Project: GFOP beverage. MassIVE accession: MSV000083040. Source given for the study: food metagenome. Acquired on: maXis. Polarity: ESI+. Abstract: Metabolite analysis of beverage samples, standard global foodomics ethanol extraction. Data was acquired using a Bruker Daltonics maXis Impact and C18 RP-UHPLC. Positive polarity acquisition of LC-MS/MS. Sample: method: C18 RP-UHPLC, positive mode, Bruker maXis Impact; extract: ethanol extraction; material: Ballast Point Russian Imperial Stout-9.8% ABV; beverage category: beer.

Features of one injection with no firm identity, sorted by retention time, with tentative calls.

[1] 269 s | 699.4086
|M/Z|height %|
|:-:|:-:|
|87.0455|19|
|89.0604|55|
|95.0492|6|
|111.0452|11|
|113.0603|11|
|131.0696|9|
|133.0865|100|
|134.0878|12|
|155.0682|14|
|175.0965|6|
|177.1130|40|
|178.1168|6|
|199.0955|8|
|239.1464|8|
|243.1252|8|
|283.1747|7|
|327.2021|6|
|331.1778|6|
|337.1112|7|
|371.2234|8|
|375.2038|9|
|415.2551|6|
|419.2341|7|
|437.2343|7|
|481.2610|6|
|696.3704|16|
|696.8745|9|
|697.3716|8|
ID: Fragments with one fitting formula: 133.0865 C6H13O3+, 113.0603 C6H9O2+, 89.0604 C4H9O2+. Commonly read as 133.0865 (polyethylene glycol unit), 89.0604 (polyethylene glycol unit), though other structures fit. No confident formula. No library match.

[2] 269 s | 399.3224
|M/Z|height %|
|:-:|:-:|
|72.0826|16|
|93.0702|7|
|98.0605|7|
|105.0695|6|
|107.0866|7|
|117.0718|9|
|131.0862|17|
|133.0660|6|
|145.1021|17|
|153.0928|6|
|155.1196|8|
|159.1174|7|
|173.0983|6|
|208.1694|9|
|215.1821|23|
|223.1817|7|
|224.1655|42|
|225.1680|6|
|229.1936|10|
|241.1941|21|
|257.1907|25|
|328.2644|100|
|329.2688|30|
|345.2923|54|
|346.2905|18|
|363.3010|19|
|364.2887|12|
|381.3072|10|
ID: Likely formula C22H42N2O4 ([M+H]+, ion C22H43N2O4+).
Peak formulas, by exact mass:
- 93.0702: C7H9+
- 98.0605: C5H8NO+
- 105.0695: C8H9+
- 107.0866: C8H11+
- 131.0862: C10H11+
- 133.0660: C9H9O+
- 145.1021: C11H13+
- 159.1174: C12H15+
- 208.1694: C13H22NO+ loss of C9H21NO3
- 223.1817: C13H23N2O+ loss of C9H20O3
- 224.1655: C13H22NO2+ loss of C9H21NO2
- 328.2644: C22H34NO+ loss of H9NO3
- 345.2923: C22H37N2O+ loss of 3 H2O
- 363.3010: C22H39N2O2+ loss of 2 H2O

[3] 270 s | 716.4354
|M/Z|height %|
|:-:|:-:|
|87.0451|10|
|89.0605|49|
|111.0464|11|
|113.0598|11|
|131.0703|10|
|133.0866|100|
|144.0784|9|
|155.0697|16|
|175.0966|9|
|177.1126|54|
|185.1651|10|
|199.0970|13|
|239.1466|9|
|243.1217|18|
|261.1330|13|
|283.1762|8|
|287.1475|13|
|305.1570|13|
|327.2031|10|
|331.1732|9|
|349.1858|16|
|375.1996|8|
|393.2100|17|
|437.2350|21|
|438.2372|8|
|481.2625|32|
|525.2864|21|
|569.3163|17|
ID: Fragments with one fitting formula: 133.0866 C6H13O3+, 89.0605 C4H9O2+. Commonly read as 133.0866 (polyethylene glycol unit), 89.0605 (polyethylene glycol unit), though other structures fit. No confident formula. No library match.

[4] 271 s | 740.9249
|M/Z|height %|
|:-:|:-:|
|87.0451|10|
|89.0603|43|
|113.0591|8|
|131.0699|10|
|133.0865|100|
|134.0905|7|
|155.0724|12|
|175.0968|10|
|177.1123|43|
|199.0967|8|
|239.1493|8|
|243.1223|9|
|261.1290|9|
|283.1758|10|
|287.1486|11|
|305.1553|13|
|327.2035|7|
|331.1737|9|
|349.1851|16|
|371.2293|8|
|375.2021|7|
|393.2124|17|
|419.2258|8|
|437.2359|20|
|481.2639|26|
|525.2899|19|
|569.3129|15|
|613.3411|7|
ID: Fragments with one fitting formula: 133.0865 C6H13O3+, 89.0603 C4H9O2+. Commonly read as 133.0865 (polyethylene glycol unit), 89.0603 (polyethylene glycol unit), though other structures fit. No confident formula. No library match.

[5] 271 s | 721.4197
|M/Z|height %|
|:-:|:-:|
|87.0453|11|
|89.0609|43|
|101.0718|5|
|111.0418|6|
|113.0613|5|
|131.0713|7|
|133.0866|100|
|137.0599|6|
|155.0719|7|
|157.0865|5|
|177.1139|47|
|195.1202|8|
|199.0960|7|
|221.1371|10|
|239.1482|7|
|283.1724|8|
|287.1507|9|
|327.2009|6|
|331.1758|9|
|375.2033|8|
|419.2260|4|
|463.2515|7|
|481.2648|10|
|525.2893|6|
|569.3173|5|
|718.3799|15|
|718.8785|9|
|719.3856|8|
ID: Fragments with one fitting formula: 157.0865 C8H13O3+, 133.0866 C6H13O3+, 131.0713 C6H11O3+. Commonly read as 133.0866 (polyethylene glycol unit), though other structures fit. No confident formula. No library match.

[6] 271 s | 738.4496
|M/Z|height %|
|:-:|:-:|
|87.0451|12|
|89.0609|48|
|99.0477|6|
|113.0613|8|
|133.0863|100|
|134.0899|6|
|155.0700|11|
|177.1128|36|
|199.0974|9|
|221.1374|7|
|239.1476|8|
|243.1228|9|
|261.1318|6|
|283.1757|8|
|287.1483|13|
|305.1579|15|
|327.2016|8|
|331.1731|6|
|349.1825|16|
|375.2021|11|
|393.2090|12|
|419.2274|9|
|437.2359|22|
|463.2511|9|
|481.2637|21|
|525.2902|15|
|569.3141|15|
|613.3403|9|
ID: Fragments with one fitting formula: 133.0863 C6H13O3+, 87.0451 C4H7O2+. Commonly read as 133.0863 (polyethylene glycol unit), though other structures fit. No confident formula. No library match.

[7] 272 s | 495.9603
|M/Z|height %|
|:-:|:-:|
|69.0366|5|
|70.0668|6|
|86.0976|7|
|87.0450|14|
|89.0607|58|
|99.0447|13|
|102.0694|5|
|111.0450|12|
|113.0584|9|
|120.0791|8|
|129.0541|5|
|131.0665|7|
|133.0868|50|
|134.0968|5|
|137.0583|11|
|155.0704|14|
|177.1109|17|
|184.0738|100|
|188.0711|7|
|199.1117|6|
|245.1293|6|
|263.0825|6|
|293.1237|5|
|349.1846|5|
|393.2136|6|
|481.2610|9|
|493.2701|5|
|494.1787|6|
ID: Fragments with one fitting formula: 134.0968 C9H12N+, 133.0868 C6H13O3+, 111.0450 C6H7O2+, 99.0447 C5H7O2+, 89.0607 C4H9O2+, 87.0450 C4H7O2+. Commonly read as 133.0868 (polyethylene glycol unit), 89.0607 (polyethylene glycol unit), though other structures fit. No confident formula. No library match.

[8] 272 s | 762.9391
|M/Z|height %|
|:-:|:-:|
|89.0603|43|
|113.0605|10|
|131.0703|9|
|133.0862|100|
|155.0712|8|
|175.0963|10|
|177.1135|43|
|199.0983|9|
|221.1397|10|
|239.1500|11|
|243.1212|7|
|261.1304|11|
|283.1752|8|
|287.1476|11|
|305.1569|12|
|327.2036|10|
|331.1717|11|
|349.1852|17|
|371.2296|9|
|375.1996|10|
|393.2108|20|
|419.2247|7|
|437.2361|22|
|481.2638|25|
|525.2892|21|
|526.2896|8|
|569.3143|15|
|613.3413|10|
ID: Fragments with one fitting formula: 155.0712 C8H11O3+, 113.0605 C6H9O2+, 89.0603 C4H9O2+. Commonly read as 89.0603 (polyethylene glycol unit), though other structures fit. No confident formula. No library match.

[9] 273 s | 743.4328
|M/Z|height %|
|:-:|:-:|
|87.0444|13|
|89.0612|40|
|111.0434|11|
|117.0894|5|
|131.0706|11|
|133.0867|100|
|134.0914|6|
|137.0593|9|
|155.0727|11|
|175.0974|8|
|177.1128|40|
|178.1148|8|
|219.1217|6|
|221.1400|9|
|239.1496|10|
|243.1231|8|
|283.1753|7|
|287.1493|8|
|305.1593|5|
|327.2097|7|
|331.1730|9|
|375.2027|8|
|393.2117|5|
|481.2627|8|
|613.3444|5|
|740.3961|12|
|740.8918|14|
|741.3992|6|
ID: Fragments with one fitting formula: 133.0867 C6H13O3+, 131.0706 C6H11O3+, 87.0444 C4H7O2+. Commonly read as 133.0867 (polyethylene glycol unit), though other structures fit. No confident formula. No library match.

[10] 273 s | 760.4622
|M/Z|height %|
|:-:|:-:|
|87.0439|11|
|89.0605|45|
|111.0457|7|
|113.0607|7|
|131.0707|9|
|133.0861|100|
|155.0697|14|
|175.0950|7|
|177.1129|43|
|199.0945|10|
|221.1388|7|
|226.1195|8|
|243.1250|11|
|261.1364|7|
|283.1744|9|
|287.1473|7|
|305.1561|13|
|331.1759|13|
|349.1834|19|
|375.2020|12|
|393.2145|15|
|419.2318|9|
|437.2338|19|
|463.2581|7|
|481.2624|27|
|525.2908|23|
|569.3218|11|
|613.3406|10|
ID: Fragments with one fitting formula: 131.0707 C6H11O3+, 113.0607 C6H9O2+, 89.0605 C4H9O2+, 87.0439 C4H7O2+. Commonly read as 89.0605 (polyethylene glycol unit), though other structures fit. No confident formula. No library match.

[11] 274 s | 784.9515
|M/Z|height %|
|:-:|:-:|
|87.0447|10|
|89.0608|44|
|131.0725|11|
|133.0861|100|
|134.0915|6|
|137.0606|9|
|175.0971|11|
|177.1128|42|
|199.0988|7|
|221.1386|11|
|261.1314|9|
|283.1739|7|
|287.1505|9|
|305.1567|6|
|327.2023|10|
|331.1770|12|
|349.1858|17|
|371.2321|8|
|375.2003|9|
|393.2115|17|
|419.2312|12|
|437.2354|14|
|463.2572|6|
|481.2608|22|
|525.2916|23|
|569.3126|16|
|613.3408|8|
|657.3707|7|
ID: Fragments with one fitting formula: 137.0606 C8H9O2+, 87.0447 C4H7O2+. No confident formula. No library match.

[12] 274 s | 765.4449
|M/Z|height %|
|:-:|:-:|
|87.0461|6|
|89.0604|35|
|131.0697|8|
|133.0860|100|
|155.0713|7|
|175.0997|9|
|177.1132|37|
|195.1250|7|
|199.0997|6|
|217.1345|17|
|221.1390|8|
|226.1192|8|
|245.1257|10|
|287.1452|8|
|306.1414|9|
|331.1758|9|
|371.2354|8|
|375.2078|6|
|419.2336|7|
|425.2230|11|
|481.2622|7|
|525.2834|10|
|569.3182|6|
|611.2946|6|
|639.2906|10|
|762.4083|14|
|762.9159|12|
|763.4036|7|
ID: Fragments with one fitting formula: 155.0713 C8H11O3+, 89.0604 C4H9O2+. Commonly read as 89.0604 (polyethylene glycol unit), though other structures fit. No confident formula. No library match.

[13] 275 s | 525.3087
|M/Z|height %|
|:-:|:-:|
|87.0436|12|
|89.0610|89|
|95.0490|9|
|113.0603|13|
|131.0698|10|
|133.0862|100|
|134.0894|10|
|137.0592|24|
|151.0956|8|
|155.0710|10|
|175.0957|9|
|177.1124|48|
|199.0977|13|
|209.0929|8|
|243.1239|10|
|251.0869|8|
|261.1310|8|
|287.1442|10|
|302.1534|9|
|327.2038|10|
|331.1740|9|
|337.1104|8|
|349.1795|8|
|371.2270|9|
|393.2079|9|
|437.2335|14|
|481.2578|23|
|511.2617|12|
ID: Fragments with one fitting formula: 155.0710 C8H11O3+, 133.0862 C6H13O3+, 113.0603 C6H9O2+, 87.0436 C4H7O2+. Commonly read as 133.0862 (polyethylene glycol unit), though other structures fit. No confident formula. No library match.

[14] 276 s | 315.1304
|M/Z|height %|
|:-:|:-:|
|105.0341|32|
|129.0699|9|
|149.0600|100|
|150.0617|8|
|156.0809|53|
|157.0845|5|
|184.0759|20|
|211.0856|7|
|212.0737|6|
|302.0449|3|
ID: Fragments with one fitting formula: 156.0809 C11H10N+, 129.0699 C10H9+. Formula candidates: C12H19N4O6+ (score 0.36, explains 67%). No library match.

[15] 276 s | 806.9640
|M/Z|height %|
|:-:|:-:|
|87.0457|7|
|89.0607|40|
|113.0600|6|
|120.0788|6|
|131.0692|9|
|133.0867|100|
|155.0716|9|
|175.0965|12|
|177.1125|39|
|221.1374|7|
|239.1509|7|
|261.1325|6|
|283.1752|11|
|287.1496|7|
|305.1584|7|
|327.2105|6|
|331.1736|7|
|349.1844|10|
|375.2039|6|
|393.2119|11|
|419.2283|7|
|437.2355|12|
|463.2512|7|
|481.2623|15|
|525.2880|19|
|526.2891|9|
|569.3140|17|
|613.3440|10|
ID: Fragments with one fitting formula: 133.0867 C6H13O3+, 113.0600 C6H9O2+, 89.0607 C4H9O2+. Commonly read as 133.0867 (polyethylene glycol unit), 89.0607 (polyethylene glycol unit), though other structures fit. No confident formula. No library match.
